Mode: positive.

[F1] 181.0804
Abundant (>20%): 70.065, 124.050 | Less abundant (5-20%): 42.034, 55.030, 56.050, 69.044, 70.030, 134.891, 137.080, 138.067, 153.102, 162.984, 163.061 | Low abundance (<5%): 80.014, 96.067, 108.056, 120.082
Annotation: By mass alone: 70.065 C4H8N+, 69.044 C3H5N2+, 56.050 C3H6N+, 55.030 C2H3N2+, 42.034 C2H4N+. Possible markers: 70.065 (proline immonium).

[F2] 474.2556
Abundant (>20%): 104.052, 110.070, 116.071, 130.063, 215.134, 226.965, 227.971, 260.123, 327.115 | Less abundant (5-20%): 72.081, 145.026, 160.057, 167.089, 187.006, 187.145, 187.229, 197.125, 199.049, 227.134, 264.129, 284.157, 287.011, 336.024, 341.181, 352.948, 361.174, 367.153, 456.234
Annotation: By mass alone: 116.071 C5H10NO2+, 72.081 C4H10N+.

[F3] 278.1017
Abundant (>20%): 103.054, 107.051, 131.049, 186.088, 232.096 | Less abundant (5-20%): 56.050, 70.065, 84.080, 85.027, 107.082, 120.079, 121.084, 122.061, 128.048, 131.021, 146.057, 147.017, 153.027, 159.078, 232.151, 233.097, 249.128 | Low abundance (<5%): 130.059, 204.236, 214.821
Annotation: Ion C14H16NO5+, likely [M+H]+ of C14H15NO5; structure open.
Candidates, with the chance of each: 0.17 O=C(O)C1CCC(=O)N1C(Cc1ccccc1)C(=O)O as [M+H]+ (in silico); 0.07 2-[[(1R)-1-carboxy-2-phenylethyl]amino]pentanedioic acid, O=C(O)CCC(NC(Cc1ccccc1)C(=O)O)C(=O)O as [M+H-H2O]+; 0.05 O=C(O)C1CC(=O)N(C(Cc2ccccc2)C(=O)O)C1 as [M+H]+; 0.04 CC(=CC(=O)O)C(=O)NC(Cc1ccccc1)C(=O)O as [M+H]+; 0.67 none of these
Assigned peaks: 232.096: C13H14NO3+ (loss of CH2O2); 131.049: C9H7O+; 122.061: C7H8NO+; 103.054: C8H7+; 85.027: C4H5O2+; 84.080: C5H10N+; 70.065: C4H8N+; 56.050: C3H6N+

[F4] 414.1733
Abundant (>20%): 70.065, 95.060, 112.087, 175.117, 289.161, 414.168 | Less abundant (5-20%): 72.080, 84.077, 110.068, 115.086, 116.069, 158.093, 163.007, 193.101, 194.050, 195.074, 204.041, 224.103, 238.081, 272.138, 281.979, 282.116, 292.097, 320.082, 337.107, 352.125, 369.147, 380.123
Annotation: By mass alone: 115.086 C5H11N2O+, 72.080 C4H10N+, 70.065 C4H8N+. Possible markers: 70.065 (proline immonium).

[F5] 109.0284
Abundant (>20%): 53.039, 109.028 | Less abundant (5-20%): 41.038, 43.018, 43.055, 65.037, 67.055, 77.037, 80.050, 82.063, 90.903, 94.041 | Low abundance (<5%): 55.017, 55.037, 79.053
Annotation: Tentative composition C6H5O2+.
Assigned peaks: 109.028: precursor; 65.037: C5H5+ (loss of CO2); 55.017: C3H3O+ (loss of C3H2O); 53.039: C4H5+ (loss of C2O2); 43.018: C2H3O+ (loss of C4H2O)

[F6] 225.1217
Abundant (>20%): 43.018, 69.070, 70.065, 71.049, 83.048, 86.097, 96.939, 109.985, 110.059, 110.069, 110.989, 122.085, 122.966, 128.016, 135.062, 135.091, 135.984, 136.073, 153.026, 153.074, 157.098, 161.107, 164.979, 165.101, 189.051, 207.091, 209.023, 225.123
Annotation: Precursor loses C2H4O2 to 165.101, CH2O2 + H2O to 161.107. By mass alone: 161.107 C10H13N2+, 86.097 C5H12N+, 70.065 C4H8N+, 69.070 C5H9+, 43.018 C2H3O+. Possible markers: 86.097 (leucine or isoleucine immonium), 70.065 (proline immonium).

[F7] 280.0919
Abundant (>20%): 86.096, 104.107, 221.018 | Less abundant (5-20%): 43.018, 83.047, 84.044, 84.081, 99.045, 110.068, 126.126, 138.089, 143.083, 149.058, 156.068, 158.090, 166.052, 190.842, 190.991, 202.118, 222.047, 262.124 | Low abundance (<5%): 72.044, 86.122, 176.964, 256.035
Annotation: Likely Glycero-3-phosphocholine, C[N+](C)(C)CCOP(=O)([O-])OCC(O)CO (C8H20NO6P, [M+Na]+).
Candidates for C8H20NO6P [M+Na]+, with the chance of each: 0.78 Glycero-3-phosphocholine, C[N+](C)(C)CCOP(=O)([O-])OCC(O)CO; 0.04 beta-glycerylphosphocholine, C[N+](C)(C)CCOP(=O)([O-])OC(CO)CO; 0.18 none of these
Assigned peaks: 221.018: C5H11NaO6P+ (loss of C3H9N); 138.089: C6H13NNaO+; 104.107: C5H14NO+ choline; 99.045: C5H7O2+; 86.096: C5H12N+; 84.081: C5H10N+; 84.044: C4H6NO+; 83.047: C3H8NaO+; 72.044: C3H6NO+; 43.018: C2H3O+

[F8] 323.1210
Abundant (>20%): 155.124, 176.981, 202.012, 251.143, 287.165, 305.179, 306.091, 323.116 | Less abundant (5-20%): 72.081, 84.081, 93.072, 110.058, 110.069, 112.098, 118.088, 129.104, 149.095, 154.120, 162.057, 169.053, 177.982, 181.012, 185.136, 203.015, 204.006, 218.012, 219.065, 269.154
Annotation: By mass alone: 84.081 C5H10N+, 72.081 C4H10N+.

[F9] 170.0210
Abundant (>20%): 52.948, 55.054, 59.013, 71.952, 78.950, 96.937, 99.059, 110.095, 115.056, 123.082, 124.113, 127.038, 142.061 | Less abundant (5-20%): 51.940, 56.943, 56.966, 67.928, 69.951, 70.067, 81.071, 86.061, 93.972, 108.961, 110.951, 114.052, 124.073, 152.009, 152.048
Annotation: By mass alone: 86.061 C4H8NO+, 59.013 C2H3O2+.

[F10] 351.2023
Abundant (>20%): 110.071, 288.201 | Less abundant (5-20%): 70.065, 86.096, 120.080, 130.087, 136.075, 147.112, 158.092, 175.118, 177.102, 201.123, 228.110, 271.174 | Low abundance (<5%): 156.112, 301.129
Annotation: By mass alone: 147.112 C6H15N2O2+, 120.080 C8H10N+, 86.096 C5H12N+, 70.065 C4H8N+.

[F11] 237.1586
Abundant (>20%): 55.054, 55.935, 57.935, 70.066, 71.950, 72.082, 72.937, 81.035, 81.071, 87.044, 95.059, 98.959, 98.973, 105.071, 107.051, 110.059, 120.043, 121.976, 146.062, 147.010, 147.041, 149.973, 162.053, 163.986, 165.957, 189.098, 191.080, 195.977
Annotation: By mass alone: 105.071 C8H9+, 87.044 C4H7O2+, 72.082 C4H10N+, 70.066 C4H8N+, 55.054 C4H7+. Possible markers: 70.066 (proline immonium).

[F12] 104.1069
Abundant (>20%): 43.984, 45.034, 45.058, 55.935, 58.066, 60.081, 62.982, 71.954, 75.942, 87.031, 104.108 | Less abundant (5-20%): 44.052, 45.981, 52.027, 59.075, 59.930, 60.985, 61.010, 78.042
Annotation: Likely Choline, C[N+](C)(C)CCO (C5H14NO, [M]+). Some main peaks are unassigned, so the spectrum may be mixed.

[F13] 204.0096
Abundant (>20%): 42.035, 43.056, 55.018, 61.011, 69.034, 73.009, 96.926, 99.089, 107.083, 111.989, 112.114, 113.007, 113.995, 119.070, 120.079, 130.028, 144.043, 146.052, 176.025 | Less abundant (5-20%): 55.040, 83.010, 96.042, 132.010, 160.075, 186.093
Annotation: Unassigned.

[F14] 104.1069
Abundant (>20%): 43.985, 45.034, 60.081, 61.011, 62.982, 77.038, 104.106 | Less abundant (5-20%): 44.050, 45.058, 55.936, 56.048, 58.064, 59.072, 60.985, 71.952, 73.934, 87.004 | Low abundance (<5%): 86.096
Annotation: Likely Choline, C[N+](C)(C)CCO (C5H14NO, [M]+).

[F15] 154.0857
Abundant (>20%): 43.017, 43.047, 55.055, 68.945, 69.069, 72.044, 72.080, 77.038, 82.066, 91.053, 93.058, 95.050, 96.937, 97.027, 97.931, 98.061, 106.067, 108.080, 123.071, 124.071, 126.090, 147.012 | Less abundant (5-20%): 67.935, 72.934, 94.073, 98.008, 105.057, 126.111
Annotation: Ion C8H12NO2+, likely [M+H]+ of C8H11NO2; structure open.
Assigned peaks: 126.090: C7H12NO+ (loss of CO); 108.080: C7H10N+ (loss of CH2O2); 97.027: C5H5O2+ (loss of C3H7N); 91.053: C7H7+ (loss of CH5NO2); 82.066: C5H8N+ (loss of C3H4O2); 77.038: C6H5+ (loss of C2H7NO2); 72.080: C4H10N+ (loss of C4H2O2); 72.044: C3H6NO+ (loss of C5H6O); 69.069: C5H9+ (loss of C3H3NO2); 55.055: C4H7+ (loss of C4H5NO2); 43.017: C2H3O+

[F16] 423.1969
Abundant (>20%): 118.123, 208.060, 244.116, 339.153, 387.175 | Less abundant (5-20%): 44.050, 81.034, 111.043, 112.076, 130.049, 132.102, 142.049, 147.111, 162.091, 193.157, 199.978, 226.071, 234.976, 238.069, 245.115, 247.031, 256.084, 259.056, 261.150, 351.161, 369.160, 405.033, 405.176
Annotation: Tentative formulas, best first: C17H31N2O10+ (score 0.33, explains 84%). Precursor loses 2 H2O to 387.175. By mass alone: 147.111 C6H15N2O2+, 142.049 C6H8NO3+, 132.102 C6H14NO2+, 130.049 C5H8NO3+, 118.123 C6H16NO+, 44.050 C2H6N+.

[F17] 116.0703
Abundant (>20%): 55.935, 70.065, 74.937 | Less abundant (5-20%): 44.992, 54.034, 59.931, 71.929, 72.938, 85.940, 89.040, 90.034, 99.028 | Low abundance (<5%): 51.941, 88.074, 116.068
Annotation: Likely Proline, O=C(O)C1CCCN1 (C5H9NO2, [M+H]+).
Candidates for C5H9NO2 [M+H]+, with the chance of each: 0.77 Proline, O=C(O)C1CCCN1; 0.23 none of these
Assigned peaks: 70.065: C4H8N+ pyrrolinium (proline/pyrrolidine immonium); 54.034: C3H4N+ (loss of C2H6O2)

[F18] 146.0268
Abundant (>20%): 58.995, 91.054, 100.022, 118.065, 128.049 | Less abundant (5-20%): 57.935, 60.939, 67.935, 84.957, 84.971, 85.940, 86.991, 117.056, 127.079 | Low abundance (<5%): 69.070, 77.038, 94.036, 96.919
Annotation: Tentative composition C5H8NO2S+. This spectrum alone may not be enough to confirm it.
Candidates for C5H7NO2S [M+H]+, with the chance of each: 0.18 2-methyl-4,5-dihydro-1,3-thiazole-4-carboxylic acid, CC1=NC(C(=O)O)CS1; 0.03 5-methyl-2H-1,3-thiazole-5-carboxylic acid, CC1(C(=O)O)C=NCS1; 0.79 none of these
Assigned peaks: 100.022: C4H6NS+ (loss of CH2O2); 86.991: C3H3OS+ (loss of C2H5NO); 58.995: C2H3S+ (loss of C3H5NO2)

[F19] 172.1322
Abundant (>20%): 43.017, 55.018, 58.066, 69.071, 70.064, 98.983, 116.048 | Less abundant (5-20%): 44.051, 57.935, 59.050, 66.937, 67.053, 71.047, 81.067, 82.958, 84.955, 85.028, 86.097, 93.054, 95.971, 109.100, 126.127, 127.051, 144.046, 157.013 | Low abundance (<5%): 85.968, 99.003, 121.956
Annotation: Ion C9H18NO2+, likely [M+H]+ of C9H17NO2; structure open.
Assigned peaks: 126.127: C8H16N+ (loss of CH2O2); 109.100: C8H13+ (loss of CH5NO2); 86.097: C5H12N+ (loss of C4H6O2); 85.028: C4H5O2+ (loss of C5H13N); 70.064: C4H8N+; 69.071: C5H9+; 67.053: C5H7+; 58.066: C3H8N+; 55.018: C3H3O+; 44.051: C2H6N+; 43.017: C2H3O+

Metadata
Source: Homo sapiens
MS platform: 6545 Q-TOF LC/MS
Data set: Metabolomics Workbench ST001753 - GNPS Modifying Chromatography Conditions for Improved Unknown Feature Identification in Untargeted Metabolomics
Keywords: GNPS
Accession: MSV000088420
